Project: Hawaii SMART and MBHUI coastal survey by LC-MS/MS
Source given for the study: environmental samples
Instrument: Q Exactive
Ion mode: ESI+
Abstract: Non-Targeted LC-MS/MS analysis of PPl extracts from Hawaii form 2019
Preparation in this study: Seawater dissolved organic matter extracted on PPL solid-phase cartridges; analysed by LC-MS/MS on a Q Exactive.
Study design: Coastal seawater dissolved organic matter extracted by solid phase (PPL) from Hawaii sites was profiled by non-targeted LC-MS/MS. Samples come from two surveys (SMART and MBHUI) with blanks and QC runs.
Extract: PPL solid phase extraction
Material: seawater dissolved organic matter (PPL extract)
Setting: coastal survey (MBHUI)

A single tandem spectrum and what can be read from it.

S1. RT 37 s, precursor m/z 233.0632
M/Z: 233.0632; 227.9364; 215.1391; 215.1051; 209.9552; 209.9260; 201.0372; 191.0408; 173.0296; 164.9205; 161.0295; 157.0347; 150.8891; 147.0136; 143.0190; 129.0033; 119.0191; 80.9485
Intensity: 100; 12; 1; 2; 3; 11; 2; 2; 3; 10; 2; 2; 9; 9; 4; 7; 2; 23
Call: Tentative composition C7H14NaO7+. This spectrum alone may not be enough to confirm it.
